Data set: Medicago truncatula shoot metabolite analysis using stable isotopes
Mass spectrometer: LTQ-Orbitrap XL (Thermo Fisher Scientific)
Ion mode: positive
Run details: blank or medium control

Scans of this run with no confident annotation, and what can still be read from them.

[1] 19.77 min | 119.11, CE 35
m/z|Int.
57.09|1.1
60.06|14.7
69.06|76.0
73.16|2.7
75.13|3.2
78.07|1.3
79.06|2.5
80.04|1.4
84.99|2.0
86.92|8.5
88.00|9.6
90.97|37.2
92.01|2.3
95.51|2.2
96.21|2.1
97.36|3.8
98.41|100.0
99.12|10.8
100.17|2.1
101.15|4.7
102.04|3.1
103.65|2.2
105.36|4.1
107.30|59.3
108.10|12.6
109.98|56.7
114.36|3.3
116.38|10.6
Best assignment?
Ion formula probably C6H15O2+. This spectrum alone may not be enough to confirm it.

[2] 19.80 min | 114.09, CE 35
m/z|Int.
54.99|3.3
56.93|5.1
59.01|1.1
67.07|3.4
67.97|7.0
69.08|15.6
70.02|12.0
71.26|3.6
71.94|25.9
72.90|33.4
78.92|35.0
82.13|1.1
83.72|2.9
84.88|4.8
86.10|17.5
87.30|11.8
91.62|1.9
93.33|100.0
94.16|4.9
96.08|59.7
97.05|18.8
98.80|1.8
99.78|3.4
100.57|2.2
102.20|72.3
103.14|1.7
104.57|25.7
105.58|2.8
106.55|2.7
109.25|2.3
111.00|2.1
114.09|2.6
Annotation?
Ion formula probably C6H12NO+. This spectrum alone may not be enough to confirm it.

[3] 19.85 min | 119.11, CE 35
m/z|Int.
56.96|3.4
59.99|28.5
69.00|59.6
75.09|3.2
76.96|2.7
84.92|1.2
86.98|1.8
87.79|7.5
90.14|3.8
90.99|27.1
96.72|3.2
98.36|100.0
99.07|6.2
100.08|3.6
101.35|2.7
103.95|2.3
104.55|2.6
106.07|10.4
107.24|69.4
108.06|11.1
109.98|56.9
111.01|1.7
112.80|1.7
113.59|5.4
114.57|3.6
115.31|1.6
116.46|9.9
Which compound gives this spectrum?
Ion formula probably C6H15O2+. This spectrum alone may not be enough to confirm it.

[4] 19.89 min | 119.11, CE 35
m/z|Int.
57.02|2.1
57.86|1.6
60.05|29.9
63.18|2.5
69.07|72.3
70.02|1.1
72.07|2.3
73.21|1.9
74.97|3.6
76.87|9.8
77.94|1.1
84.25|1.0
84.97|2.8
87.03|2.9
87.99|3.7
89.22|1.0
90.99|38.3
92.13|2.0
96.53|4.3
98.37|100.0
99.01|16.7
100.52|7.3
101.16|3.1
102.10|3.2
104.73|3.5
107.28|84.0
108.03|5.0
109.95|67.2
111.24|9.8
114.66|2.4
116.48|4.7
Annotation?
Ion formula probably C6H15O2+. This spectrum alone may not be enough to confirm it.

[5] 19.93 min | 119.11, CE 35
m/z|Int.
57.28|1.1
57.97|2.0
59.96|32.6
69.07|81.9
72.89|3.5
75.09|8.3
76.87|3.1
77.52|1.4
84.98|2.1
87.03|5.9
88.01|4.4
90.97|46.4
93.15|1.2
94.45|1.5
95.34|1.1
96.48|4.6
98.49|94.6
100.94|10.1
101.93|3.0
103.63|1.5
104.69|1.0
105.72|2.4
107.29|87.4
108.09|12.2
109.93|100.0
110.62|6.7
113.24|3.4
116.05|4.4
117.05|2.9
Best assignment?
Ion formula probably C6H15O2+. This spectrum alone may not be enough to confirm it.

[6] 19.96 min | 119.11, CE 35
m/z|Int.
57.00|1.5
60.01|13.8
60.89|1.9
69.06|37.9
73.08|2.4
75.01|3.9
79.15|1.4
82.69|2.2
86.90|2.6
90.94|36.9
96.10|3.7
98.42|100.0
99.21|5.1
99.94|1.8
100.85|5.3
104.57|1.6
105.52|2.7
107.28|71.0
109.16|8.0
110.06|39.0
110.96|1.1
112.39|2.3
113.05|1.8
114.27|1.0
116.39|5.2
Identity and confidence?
Ion formula probably C6H15O2+. This spectrum alone may not be enough to confirm it.

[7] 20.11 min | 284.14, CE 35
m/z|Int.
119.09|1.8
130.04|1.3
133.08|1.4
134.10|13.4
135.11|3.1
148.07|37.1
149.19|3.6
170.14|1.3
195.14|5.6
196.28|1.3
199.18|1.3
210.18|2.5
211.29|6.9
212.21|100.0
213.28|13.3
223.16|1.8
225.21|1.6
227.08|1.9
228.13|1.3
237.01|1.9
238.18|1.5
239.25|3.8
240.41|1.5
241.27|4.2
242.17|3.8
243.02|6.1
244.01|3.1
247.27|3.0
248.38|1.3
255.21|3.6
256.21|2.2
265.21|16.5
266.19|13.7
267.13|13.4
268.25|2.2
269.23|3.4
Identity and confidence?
Ion formula probably C16H18N3O2+. This spectrum alone may not be enough to confirm it.

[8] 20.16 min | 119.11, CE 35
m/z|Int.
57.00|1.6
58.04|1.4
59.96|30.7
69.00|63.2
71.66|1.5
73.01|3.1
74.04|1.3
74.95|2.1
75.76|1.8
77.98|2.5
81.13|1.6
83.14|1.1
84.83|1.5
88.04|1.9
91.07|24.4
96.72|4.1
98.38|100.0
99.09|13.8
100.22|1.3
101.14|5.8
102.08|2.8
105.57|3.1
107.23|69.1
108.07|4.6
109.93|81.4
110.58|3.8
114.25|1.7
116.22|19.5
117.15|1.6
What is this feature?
Ion formula probably C6H15O2+. This spectrum alone may not be enough to confirm it.

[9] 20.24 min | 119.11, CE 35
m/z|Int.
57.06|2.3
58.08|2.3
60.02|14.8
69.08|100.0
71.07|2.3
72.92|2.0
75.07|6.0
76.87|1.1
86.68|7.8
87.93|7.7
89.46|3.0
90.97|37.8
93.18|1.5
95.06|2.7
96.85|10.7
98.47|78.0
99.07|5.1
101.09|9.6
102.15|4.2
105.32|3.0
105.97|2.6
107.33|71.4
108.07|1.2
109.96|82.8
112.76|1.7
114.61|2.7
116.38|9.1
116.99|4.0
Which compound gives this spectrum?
Ion formula probably C6H15O2+. This spectrum alone may not be enough to confirm it.

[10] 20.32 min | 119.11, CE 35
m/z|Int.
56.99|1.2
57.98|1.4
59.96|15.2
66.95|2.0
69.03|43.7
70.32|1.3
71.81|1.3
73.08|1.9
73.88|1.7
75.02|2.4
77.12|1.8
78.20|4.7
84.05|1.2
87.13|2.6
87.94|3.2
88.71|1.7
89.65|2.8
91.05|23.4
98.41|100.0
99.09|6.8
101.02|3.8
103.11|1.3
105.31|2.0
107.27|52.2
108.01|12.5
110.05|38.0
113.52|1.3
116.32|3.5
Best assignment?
Ion formula probably C6H15O2+. This spectrum alone may not be enough to confirm it.

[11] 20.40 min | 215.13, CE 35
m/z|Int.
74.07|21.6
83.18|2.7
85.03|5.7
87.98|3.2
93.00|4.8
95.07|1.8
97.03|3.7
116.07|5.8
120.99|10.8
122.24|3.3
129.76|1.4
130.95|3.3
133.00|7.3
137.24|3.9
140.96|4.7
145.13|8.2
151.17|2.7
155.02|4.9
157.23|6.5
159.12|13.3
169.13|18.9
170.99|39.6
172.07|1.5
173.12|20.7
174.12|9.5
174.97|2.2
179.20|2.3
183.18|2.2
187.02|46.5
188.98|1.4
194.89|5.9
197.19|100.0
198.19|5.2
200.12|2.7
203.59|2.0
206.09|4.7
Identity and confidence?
Ion formula probably C11H19O4+. This spectrum alone may not be enough to confirm it.

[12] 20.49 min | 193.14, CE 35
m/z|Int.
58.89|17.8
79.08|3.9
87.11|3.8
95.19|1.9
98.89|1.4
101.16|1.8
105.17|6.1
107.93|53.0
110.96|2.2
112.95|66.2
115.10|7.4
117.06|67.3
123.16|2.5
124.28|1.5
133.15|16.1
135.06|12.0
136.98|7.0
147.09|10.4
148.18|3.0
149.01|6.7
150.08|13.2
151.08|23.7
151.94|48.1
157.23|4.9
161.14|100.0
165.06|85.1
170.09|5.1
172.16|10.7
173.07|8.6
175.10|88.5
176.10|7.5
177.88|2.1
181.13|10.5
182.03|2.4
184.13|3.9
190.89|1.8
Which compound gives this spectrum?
Ion formula probably C9H21O4+. This spectrum alone may not be enough to confirm it.

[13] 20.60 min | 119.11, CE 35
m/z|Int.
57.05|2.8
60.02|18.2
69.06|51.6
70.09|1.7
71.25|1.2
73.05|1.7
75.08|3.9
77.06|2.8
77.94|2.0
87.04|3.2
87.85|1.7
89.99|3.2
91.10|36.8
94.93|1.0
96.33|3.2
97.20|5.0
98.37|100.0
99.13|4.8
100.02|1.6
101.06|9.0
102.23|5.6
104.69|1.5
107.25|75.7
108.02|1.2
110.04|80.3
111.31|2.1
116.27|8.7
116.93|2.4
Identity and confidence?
Ion formula probably C6H15O2+. This spectrum alone may not be enough to confirm it.

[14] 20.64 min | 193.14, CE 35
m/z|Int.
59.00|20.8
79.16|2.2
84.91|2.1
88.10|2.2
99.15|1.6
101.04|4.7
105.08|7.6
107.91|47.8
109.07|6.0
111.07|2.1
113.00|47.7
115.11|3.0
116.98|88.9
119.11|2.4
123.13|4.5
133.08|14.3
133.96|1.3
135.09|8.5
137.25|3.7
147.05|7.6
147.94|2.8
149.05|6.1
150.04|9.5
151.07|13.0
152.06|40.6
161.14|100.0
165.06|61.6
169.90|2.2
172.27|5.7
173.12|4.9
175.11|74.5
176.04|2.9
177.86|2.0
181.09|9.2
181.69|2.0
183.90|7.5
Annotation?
Ion formula probably C9H21O4+. This spectrum alone may not be enough to confirm it.

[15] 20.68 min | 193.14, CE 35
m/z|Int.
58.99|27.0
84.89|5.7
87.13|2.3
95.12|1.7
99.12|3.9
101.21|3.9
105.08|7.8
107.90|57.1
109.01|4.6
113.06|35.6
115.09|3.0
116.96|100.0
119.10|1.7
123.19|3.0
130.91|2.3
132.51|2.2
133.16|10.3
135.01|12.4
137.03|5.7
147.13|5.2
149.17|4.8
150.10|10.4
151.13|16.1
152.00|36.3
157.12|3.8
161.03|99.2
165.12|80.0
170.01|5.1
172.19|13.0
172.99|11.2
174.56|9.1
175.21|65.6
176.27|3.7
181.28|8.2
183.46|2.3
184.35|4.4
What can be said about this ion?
Ion formula probably C9H21O4+. This spectrum alone may not be enough to confirm it.

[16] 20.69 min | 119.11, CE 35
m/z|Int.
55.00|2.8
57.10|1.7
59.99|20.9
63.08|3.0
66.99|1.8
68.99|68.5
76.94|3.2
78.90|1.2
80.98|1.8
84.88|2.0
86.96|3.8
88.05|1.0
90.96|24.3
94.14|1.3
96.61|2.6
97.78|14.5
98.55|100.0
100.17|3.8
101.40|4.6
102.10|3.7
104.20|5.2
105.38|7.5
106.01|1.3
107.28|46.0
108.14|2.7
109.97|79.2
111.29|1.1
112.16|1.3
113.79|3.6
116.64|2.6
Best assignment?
Ion formula probably C6H15O2+. This spectrum alone may not be enough to confirm it.
